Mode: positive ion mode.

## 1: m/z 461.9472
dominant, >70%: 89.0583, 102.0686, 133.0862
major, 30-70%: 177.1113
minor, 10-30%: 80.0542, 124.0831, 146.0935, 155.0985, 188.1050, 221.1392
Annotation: Low-mass fragments fit 133.0862 C6H13O3+. No confident formula. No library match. RT = 3.8 min

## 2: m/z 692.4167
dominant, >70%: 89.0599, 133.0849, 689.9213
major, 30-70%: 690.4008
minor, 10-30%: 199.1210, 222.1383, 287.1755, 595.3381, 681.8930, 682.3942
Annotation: Ion formula probably C34H62NO13+. This scan alone may not settle the call. RT = 3.8 min

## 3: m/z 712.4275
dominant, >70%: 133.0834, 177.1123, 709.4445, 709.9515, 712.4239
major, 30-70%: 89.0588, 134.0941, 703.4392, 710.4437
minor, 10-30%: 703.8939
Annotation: Low-mass fragments fit 89.0588 C4H9O2+. No confident formula. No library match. RT = 3.8 min

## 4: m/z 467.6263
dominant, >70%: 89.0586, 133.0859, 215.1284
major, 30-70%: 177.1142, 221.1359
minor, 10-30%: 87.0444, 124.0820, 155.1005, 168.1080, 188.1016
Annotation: Low-mass fragments fit 133.0859 C6H13O3+, 89.0586 C4H9O2+, 87.0444 C4H7O2+. No confident formula. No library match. RT = 3.8 min

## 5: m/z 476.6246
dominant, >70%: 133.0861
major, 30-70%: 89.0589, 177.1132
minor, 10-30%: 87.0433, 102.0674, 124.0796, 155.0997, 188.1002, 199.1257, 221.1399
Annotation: Low-mass fragments fit 133.0861 C6H13O3+, 89.0589 C4H9O2+, 87.0433 C4H7O2+. No confident formula. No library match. RT = 3.8 min

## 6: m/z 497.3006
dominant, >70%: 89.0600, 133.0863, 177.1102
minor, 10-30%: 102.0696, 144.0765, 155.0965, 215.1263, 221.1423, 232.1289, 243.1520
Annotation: Low-mass fragments fit 133.0863 C6H13O3+, 89.0600 C4H9O2+. No confident formula. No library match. RT = 3.8 min

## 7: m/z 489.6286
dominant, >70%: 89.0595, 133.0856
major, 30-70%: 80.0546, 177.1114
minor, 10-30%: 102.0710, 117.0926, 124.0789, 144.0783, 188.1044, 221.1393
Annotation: Low-mass fragments fit 89.0595 C4H9O2+. No confident formula. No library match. RT = 3.8 min

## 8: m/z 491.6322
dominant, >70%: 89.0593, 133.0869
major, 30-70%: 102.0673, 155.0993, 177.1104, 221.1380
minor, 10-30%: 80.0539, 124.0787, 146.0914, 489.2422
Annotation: Low-mass fragments fit 146.0914 C5H12N3O2+, 89.0593 C4H9O2+. No confident formula. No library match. RT = 3.8 min

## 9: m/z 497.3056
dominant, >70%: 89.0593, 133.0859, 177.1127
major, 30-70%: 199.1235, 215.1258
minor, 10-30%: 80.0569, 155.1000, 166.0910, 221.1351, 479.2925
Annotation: Neutral losses: H2O to 479.2925. Low-mass fragments fit 133.0859 C6H13O3+, 89.0593 C4H9O2+. No confident formula. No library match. RT = 3.8 min

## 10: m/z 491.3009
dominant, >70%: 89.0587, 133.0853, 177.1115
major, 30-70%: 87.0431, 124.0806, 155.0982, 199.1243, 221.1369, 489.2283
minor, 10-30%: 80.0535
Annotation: Ion formula probably C28H43O7+. Another ion of the same compound would help confirm this. RT = 3.8 min

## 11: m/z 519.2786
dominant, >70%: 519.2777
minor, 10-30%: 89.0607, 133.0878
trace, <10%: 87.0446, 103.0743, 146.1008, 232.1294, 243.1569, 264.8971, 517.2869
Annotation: Ion formula C25H43O11+; adduct and structure open. This scan alone may not settle the call. RT = 3.8 min

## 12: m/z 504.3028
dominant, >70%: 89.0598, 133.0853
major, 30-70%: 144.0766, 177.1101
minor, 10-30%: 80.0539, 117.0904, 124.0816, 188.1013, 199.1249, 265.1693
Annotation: Ion formula probably C21H46NO12+. (p = 0.81). RT = 3.8 min.
Annotated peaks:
  133.0853 = C6H13O3+
  117.0904 = C6H13O2+
  89.0598 = C4H9O2+

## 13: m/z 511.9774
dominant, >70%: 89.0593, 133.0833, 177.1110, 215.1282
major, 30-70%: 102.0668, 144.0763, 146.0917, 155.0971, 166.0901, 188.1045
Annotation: Low-mass fragments fit 146.0917 C5H12N3O2+, 89.0593 C4H9O2+. No confident formula. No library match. RT = 3.8 min

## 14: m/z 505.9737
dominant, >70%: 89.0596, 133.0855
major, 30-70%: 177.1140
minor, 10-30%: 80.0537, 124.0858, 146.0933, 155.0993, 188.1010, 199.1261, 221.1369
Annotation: Low-mass fragments fit 124.0858 C6H10N3+, 89.0596 C4H9O2+. No confident formula. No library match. RT = 3.8 min

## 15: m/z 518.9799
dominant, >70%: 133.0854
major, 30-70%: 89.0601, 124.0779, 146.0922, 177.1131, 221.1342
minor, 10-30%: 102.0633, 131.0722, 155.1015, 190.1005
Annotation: Low-mass fragments fit 89.0601 C4H9O2+. No confident formula. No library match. RT = 3.9 min

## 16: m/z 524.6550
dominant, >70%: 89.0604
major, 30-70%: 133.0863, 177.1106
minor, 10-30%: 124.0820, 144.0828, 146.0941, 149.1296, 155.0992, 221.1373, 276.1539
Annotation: Low-mass fragments fit 133.0863 C6H13O3+, 89.0604 C4H9O2+. No confident formula. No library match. RT = 3.9 min

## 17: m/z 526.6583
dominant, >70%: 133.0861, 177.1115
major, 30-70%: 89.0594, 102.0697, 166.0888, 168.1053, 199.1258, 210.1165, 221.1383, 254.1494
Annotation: Low-mass fragments fit 133.0861 C6H13O3+, 89.0594 C4H9O2+. No confident formula. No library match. RT = 3.9 min

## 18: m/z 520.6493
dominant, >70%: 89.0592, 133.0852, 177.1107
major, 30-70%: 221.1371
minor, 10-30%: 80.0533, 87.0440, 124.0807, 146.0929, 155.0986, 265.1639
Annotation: Low-mass fragments fit 89.0592 C4H9O2+, 87.0440 C4H7O2+. No confident formula. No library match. RT = 3.9 min

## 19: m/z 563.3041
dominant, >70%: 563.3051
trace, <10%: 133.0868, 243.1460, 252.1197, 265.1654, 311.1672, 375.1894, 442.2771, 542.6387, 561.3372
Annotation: Ion formula probably C25H48NaO12+. Another ion of the same compound would help confirm this. RT = 3.9 min

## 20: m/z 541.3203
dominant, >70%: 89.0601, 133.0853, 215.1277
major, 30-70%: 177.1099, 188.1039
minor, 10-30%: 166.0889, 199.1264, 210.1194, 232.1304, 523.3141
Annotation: Likely formula C25H48O12 ([M+H]+, ion C25H49O12+). This scan alone may not settle the call. (p = 0.88). RT = 3.9 min.
Annotated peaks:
  215.1277 = C11H19O4+
  133.0853 = C6H13O3+
  89.0601 = C4H9O2+
Ranked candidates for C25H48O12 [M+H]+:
  O=C(O)CCCCCCCC(=O)OCCOCCOCCOCCOCCOCCOCCOCCO (in silico) (15%)
  not listed (85%)

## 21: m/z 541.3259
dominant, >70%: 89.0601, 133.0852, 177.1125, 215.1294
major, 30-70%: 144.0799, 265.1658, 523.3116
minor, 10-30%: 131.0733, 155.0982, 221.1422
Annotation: Low-mass fragments fit 144.0799 C10H10N+, 89.0601 C4H9O2+. No confident formula. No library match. RT = 3.9 min

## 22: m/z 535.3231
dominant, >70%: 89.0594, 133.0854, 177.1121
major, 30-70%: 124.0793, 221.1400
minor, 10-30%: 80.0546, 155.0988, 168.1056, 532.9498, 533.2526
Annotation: Low-mass fragments fit 89.0594 C4H9O2+. No confident formula. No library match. RT = 3.9 min

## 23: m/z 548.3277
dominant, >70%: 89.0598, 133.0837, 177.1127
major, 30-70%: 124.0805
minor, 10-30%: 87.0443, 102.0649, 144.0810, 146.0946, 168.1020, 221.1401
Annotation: Low-mass fragments fit 144.0810 C10H10N+, 89.0598 C4H9O2+, 87.0443 C4H7O2+. No confident formula. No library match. RT = 3.9 min

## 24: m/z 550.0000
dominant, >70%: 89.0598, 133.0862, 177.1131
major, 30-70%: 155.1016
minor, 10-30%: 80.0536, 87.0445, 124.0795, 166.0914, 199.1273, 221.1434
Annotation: Low-mass fragments fit 133.0862 C6H13O3+, 89.0598 C4H9O2+, 87.0445 C4H7O2+. No confident formula. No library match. RT = 3.9 min

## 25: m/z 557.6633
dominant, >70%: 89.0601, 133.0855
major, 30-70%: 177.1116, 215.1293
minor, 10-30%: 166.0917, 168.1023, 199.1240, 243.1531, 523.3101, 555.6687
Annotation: Low-mass fragments fit 89.0601 C4H9O2+. No confident formula. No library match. RT = 3.9 min

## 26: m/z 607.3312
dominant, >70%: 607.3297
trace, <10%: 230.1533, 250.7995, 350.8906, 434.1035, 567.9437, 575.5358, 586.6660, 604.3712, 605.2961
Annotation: Ion formula probably C29H51O13+. This scan alone may not settle the call. RT = 3.9 min

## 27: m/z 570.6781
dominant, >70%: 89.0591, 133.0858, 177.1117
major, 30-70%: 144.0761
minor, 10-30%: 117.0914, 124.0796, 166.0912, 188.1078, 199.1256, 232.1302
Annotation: Low-mass fragments fit 144.0761 C5H10N3O2+, 117.0914 C6H13O2+, 89.0591 C4H9O2+. No confident formula. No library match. RT = 3.9 min

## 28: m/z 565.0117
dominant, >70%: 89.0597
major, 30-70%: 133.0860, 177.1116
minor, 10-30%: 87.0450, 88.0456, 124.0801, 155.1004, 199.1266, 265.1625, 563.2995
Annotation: Low-mass fragments fit 133.0860 C6H13O3+, 89.0597 C4H9O2+. No confident formula. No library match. RT = 3.9 min

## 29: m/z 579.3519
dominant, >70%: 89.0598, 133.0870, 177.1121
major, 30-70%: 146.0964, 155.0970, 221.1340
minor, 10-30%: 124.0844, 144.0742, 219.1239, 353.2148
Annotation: Ion formula probably C32H51O9+. This scan alone may not settle the call. RT = 3.9 min

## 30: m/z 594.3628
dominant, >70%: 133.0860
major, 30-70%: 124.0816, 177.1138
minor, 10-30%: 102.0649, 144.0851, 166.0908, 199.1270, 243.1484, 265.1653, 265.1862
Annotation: Low-mass fragments fit 133.0860 C6H13O3+. No confident formula. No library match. RT = 4.0 min

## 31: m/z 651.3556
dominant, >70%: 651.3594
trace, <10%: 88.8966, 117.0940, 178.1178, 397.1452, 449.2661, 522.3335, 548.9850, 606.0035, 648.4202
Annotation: Ion formula probably C29H56NaO14+. Another ion of the same compound would help confirm this. RT = 4.0 min

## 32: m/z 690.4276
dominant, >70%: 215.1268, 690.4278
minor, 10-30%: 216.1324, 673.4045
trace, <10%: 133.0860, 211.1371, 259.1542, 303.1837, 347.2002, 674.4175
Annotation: Ion formula probably C31H64NO15+. Another ion of the same compound would help confirm this. (p = 0.64). RT = 4.0 min.
Annotated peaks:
  690.4278 = C31H64NO15+ precursor
  347.2002 = C24H27O2+
  303.1837 = C18H25NO3+•
  259.1542 = C13H23O5+
  215.1268 = C11H19O4+
  133.0860 = C6H13O3+

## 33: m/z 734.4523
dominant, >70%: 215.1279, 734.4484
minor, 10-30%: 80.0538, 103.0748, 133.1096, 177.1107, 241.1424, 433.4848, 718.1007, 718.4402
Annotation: Ion formula C33H68NO16+; adduct and structure open. This scan alone may not settle the call. RT = 4.0 min

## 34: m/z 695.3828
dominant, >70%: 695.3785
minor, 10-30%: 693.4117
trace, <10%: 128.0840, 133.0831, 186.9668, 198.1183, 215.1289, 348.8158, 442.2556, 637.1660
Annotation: Ion formula probably C31H60NaO15+. Another ion of the same compound would help confirm this. RT = 4.0 min

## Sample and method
Source: Homo sapiens
Instrument: maXis impact HD
Sample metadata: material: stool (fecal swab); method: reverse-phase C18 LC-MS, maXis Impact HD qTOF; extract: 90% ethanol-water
Data set: American Gut Phase 1 - Metabolomics
